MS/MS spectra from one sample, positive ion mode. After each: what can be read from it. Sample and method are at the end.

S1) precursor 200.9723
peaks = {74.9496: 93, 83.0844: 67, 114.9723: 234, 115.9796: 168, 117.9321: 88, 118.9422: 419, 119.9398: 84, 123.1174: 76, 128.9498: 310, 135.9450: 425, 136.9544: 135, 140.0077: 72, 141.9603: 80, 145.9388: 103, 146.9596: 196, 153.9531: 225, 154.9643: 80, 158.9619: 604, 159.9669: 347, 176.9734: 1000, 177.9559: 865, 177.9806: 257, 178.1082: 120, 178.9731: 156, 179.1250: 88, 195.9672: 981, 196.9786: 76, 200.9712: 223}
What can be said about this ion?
Likely inorganic or metal-containing ion. Estimated probability 0.80. Retention time: 891 s.

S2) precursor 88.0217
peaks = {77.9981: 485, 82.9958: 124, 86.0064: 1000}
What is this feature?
The ion is C3H6NS+. This scan alone may not settle the call. Retention time: 892 s.

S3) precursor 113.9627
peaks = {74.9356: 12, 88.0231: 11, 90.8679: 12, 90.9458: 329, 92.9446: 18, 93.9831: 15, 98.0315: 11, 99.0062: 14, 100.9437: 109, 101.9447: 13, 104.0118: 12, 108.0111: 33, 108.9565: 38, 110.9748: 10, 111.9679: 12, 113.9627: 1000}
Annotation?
Likely iron adduct ion: FeC2H4NO+. This scan alone may not settle the call. Estimated probability 0.91. Retention time: 893 s.

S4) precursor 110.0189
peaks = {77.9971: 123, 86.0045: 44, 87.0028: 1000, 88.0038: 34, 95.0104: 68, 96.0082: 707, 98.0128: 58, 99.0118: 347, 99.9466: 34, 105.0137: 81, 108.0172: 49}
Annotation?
Likely magnesium adduct ion: MgC2H7O2Na+. Estimated probability 0.81. Retention time: 894 s.

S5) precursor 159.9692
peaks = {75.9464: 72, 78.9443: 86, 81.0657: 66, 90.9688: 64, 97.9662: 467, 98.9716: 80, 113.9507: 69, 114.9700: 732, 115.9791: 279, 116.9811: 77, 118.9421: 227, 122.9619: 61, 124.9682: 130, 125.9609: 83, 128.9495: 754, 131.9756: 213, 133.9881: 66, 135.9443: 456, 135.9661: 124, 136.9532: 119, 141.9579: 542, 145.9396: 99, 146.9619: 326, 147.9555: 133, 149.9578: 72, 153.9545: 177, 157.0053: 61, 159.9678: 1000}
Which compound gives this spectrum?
Likely inorganic or metal-containing ion. Estimated probability 0.80. Retention time: 894 s.

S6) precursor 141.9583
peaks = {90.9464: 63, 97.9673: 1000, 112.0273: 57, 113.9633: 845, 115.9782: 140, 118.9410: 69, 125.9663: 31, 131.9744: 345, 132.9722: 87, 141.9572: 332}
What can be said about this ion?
Likely inorganic or metal-containing ion. Estimated probability 0.80. Retention time: 895 s.

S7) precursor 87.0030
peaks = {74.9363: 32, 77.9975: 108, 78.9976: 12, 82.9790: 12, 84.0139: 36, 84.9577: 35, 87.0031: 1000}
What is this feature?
Likely inorganic or metal-containing ion. This scan alone may not settle the call. Estimated probability 0.78. Retention time: 897 s.

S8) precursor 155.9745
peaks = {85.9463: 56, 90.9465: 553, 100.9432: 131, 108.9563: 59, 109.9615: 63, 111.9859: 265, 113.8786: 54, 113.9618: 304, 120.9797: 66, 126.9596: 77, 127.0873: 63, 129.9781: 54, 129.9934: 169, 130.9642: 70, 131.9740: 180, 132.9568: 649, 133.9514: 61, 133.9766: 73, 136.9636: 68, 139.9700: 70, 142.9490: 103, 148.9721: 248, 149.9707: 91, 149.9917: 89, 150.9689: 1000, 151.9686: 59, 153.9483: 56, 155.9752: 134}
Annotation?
Likely inorganic or metal-containing ion. Estimated probability 0.80. Retention time: 898 s.

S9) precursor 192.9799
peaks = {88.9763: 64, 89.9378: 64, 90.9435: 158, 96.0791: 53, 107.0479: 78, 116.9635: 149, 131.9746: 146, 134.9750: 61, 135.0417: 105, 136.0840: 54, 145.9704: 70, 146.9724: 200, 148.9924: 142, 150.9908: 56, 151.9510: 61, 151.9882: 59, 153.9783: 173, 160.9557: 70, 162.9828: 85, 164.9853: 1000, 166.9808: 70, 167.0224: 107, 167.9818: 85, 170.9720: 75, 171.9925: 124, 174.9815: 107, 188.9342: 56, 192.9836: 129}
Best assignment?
Best ion formula, uncertain: C5H5O6S+. This scan alone may not settle the call. Retention time: 898 s.

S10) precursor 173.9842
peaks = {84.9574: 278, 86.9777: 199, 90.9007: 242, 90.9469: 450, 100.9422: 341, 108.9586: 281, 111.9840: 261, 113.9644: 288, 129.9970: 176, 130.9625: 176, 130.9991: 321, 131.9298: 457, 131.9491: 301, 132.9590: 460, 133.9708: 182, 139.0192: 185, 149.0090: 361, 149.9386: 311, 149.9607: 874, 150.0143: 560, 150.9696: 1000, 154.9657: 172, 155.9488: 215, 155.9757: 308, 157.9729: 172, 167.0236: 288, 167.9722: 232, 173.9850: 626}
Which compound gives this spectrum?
Likely inorganic or metal-containing ion. This scan alone may not settle the call. Estimated probability 0.78. Retention time: 898 s.

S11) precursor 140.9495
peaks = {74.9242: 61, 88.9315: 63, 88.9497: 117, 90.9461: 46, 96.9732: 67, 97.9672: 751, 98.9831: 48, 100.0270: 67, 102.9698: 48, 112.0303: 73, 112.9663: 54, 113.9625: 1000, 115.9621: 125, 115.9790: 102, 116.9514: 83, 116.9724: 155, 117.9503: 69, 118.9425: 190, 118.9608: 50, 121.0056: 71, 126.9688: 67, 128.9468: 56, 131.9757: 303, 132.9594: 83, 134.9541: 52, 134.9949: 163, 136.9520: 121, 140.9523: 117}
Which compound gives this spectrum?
Likely inorganic or metal-containing ion. Estimated probability 0.80. Retention time: 900 s.

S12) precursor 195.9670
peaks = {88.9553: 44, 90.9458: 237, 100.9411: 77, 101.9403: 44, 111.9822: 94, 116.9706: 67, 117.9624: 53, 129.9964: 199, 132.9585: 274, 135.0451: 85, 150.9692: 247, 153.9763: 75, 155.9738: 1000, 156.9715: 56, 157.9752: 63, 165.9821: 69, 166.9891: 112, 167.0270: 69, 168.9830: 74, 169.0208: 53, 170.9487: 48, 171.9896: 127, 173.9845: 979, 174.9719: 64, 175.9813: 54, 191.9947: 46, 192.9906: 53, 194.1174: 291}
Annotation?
Likely inorganic or metal-containing ion. Estimated probability 0.80. Retention time: 900 s.

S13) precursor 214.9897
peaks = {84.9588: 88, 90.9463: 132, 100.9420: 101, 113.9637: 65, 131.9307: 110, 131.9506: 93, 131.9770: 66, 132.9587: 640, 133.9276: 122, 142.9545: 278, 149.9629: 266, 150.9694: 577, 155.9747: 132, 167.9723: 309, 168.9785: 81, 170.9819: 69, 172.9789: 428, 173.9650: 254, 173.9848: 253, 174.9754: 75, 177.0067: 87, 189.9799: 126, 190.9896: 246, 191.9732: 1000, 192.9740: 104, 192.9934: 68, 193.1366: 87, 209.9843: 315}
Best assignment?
Likely inorganic or metal-containing ion. Estimated probability 0.80. Retention time: 901 s.

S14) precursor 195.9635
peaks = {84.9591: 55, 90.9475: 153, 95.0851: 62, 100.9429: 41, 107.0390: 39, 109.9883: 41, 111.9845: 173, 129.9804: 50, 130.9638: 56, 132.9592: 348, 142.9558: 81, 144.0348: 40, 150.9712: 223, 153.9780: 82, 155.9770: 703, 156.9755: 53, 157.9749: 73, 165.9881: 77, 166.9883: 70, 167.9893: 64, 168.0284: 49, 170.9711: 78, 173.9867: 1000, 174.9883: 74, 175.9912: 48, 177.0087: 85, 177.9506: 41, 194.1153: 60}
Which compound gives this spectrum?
Likely inorganic or metal-containing ion. This scan alone may not settle the call. Estimated probability 0.78. Retention time: 901 s.

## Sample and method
Mass spectrometer: maXis
Run type: blank
Method: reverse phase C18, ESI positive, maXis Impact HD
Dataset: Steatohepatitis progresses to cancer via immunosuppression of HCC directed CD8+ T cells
